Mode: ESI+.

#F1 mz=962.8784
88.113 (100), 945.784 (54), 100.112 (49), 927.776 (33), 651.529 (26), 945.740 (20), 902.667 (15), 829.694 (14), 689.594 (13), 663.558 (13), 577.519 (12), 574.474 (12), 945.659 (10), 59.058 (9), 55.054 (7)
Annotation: Small ions: 100.112 C6H14N+, 88.113 C5H14N+, 55.054 C4H7+. Formula: undetermined. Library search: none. Elutes at 10.0 min.

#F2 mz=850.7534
850.748 (100, C52H100NO7+ precursor), 577.483 (78, C36H65O5+), 833.723 (58, C52H97O7+ (NH3 lost)), 591.499 (25, C37H67O5+), 537.487 (20, C34H65O4+), 551.490 (15), 815.661 (13), 563.460 (12), 605.512 (5, C38H69O5+), 535.464 (4), 799.625 (3), 549.470 (3), 579.507 (3), 799.649 (3), 523.459 (2), 768.601 (2), 565.508 (2), 223.084 (2)
Annotation: Best ion formula, uncertain: C52H100NO7+. Estimated probability 0.86. Elutes at 9.4 min.

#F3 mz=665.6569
548.539 (100, C36H70NO2+), 566.551 (32, C36H72NO3+ (C6H13N lost)), 264.268 (31, C18H34N+), 665.655 (18, C42H85N2O3+ precursor), 530.530 (8), 282.277 (5), 252.266 (3)
Annotation: Probably Cer 42:2;O2, C42H81NO3, as [M+NH4]+. Estimated probability 0.76. Elutes at 7.5 min.

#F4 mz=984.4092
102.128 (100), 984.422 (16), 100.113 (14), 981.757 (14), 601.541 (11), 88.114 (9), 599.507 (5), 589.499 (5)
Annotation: Small ions: 102.128 C6H16N+, 100.113 C6H14N+. Formula: undetermined. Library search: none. Elutes at 10.5 min.

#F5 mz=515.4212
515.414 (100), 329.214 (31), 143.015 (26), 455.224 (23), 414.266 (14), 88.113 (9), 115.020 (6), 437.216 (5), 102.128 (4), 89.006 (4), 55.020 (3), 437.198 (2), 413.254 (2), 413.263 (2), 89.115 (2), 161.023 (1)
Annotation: Small ions: 102.128 C6H16N+, 88.113 C5H14N+. Formula: undetermined. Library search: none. Elutes at 12.4 min.

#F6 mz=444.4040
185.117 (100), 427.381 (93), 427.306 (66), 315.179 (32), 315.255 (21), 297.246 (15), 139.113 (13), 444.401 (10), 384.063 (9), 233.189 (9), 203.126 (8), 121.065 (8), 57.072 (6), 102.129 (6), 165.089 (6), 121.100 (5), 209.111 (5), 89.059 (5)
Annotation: Best ion formula, uncertain: C26H54NO4+. Another ion of the same compound would help confirm this. Elutes at 17.3 min.

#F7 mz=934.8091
934.798 (100, C57H108NO8+ precursor), 881.760 (36, C57H101O6+ (2 H2O + NH3 lost)), 899.770 (27, C57H103O7+ (H2O + NH3 lost)), 617.510 (21, C39H69O5+), 601.518 (17, C39H69O4+), 619.527 (15, C39H71O5+), 603.531 (6, C39H71O4+), 615.500 (5), 599.500 (5), 917.777 (4, C57H105O8+ (NH3 lost)), 757.638 (3), 871.737 (3, C55H99O7+ (C2H9NO lost)), 575.504 (2, C37H67O4+), 493.388 (2, C30H53O5+), 885.715 (2), 591.498 (2, C37H67O5+), 491.375 (2), 589.507 (2)
Annotation: Likely formula C57H104O8 ([M+NH4]+, ion C57H108NO8+). Estimated probability 0.88. Elutes at 8.7 min.

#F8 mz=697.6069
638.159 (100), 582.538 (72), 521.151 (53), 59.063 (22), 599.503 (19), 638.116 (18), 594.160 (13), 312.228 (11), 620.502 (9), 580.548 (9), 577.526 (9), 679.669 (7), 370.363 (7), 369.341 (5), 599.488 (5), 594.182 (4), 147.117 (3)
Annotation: Best ion formula, uncertain: C41H81N2O6+. Another ion of the same compound would help confirm this. Elutes at 8.8 min.

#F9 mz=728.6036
455.372 (100, C27H51O5+), 551.502 (83, C35H67O4+), 693.602 (73), 313.274 (32, C19H37O3+), 711.608 (25), 643.525 (21, C41H71O5+ (CH11NO3 lost)), 337.274 (12, C21H37O3+), 392.299 (7, C20H42NO6+), 239.240 (4), 646.527 (3), 666.513 (3), 643.582 (3), 483.382 (2), 455.335 (2), 327.224 (2), 523.491 (2)
Annotation: Best ion formula, uncertain: C42H82NO8+. Estimated probability 0.75. Elutes at 8.0 min.

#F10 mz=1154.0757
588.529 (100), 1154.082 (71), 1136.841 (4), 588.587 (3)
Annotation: The ion is C72H142N2NaO6+. Another ion of the same compound would help confirm this. Some main peaks are unassigned, so the spectrum may be mixed. Elutes at 7.5 min.

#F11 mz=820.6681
820.666 (100, C49H90NO8+ precursor), 547.398 (46, C33H55O6+), 577.515 (27, C37H69O4+), 521.385 (24, C31H53O6+), 803.648 (4), 785.622 (3), 163.110 (2), 209.113 (1), 818.047 (1), 679.586 (1), 100.112 (1), 803.589 (1), 803.609 (1), 743.620 (1), 716.491 (1)
Annotation: Best ion formula, uncertain: C49H90NO8+. Elutes at 8.0 min.

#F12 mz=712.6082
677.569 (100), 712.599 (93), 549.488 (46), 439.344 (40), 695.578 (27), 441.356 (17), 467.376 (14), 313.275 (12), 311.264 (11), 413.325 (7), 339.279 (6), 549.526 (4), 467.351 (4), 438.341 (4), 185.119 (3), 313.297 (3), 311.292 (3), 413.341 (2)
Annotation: Mass differences fit NH3 to 695.578, H2O + NH3 to 677.569. Formula: undetermined. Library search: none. Elutes at 7.5 min.

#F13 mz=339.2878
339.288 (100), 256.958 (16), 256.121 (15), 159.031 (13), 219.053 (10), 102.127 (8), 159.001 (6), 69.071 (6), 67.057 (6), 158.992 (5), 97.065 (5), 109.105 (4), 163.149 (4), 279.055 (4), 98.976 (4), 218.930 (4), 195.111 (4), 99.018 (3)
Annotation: Small ions: 163.149 C12H19+, 102.127 C6H16N+, 99.018 C3H3N2O2+. Formula: undetermined. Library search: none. Elutes at 8.5 min.

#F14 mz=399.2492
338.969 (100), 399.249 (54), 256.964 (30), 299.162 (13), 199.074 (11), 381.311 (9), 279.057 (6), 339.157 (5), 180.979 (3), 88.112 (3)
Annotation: Best ion formula, uncertain: C18H40O7P+. A better scan would help confirm this. Elutes at 13.4 min.

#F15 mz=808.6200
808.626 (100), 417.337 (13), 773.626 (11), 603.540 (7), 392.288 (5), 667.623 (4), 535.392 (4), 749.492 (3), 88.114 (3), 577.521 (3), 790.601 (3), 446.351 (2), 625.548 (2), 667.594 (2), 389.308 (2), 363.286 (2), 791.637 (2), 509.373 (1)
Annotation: Best ion formula, uncertain: C47H87NO7P+. Elutes at 8.0 min.

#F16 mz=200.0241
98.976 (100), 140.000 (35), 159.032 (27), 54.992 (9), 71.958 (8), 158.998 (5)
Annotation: Probably not a sample metabolite as such: calcium adduct ion, CaC6H10NO4+. Estimated probability 0.80. Elutes at 7.7 min.

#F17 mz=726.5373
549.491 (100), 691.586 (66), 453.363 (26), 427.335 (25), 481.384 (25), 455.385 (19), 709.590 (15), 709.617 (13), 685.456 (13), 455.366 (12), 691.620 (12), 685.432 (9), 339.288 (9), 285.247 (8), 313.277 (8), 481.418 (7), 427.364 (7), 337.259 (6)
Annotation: The ion is C39H78NNaO7P+. Another ion of the same compound would help confirm this. Elutes at 7.6 min.

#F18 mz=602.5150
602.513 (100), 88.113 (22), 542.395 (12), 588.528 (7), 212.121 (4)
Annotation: Best ion formula, uncertain: C38H68NO4+. Elutes at 7.4 min.

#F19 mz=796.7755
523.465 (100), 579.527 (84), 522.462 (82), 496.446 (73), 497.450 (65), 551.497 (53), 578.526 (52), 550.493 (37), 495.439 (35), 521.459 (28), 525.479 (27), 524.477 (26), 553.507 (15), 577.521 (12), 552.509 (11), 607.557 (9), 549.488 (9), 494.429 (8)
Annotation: Best ion formula, uncertain: C50H102NO5+. Some main peaks are unassigned, so the spectrum may be mixed. Elutes at 10.1 min.

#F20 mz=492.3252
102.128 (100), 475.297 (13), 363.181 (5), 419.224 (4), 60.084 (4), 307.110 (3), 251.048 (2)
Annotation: Mass differences fit NH3 to 475.297. Small ions: 102.128 C6H16N+. Candidate ion formulas, none certain: C28H47NO4P+ 0.69; C27H46N3O3S+ 0.24. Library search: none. Elutes at 10.7 min.

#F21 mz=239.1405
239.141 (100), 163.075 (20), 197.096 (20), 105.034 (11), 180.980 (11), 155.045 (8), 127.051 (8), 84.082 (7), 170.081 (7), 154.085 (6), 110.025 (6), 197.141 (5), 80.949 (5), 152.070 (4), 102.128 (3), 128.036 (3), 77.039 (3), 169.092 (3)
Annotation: Small ions: 102.128 C6H16N+, 77.039 C6H5+. Formula: undetermined. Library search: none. Elutes at 16.5 min.

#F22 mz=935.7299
935.716 (100), 900.775 (95), 618.518 (59), 918.788 (51), 620.537 (50), 616.498 (50), 617.519 (31), 606.553 (28), 604.537 (28), 619.530 (26), 615.502 (24, C39H67O5+), 636.527 (24), 882.769 (23), 634.512 (23), 635.521 (17), 578.520 (16), 605.553 (16, C39H73O4+), 602.524 (16)
Annotation: The ion is C57H100NaO8+. Class: Glycerolipids. Another ion of the same compound would help confirm this. Estimated probability 0.93. Elutes at 9.1 min.

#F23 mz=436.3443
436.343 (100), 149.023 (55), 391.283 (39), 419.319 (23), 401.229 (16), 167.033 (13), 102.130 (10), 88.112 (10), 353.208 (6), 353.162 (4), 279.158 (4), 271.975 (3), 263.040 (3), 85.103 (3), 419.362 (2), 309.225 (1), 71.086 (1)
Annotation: Mass differences fit NH3 to 419.319. Small ions: 88.112 C5H14N+. Formula: undetermined. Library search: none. Elutes at 12.8 min.

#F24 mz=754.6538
754.654 (100, C45H88NO7+ precursor), 481.389 (27, C29H53O5+), 439.378 (18, C27H51O4+), 565.515 (12, C36H69O4+), 467.378 (9), 463.382 (7), 453.361 (7), 593.503 (6, C36H67NO5+•), 579.536 (5, C37H71O4+), 575.506 (4), 549.478 (4, C34H63NO4+•), 575.486 (3, C33H67O7+), 737.642 (3), 551.520 (3), 620.519 (2), 363.290 (2, C23H39O3+), 551.502 (2, C35H67O4+), 355.251 (2)
Annotation: Best ion formula, uncertain: C45H88NO7+. Estimated probability 0.76. Elutes at 8.6 min.

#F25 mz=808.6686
808.664 (100, C48H90NO8+ precursor), 509.386 (68, C30H53O6+), 773.627 (38, C48H85O7+ (H2O + NH3 lost)), 603.532 (29, C39H71O4+), 227.128 (12, C12H19O4+), 491.376 (9, C30H51O5+), 791.640 (3, C48H87O8+ (NH3 lost)), 749.508 (2), 791.604 (2)
Annotation: Best ion formula, uncertain: C48H90NO8+. Elutes at 7.7 min.

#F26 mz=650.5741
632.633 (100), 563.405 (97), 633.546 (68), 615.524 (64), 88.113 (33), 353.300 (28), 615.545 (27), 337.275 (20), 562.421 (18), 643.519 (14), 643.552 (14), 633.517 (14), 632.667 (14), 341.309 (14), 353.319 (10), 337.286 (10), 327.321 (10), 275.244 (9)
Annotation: Best ion formula, uncertain: C40H76NO5+. Elutes at 8.1 min.

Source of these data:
Source: Homo sapiens
This injection: material: plasma
Dataset: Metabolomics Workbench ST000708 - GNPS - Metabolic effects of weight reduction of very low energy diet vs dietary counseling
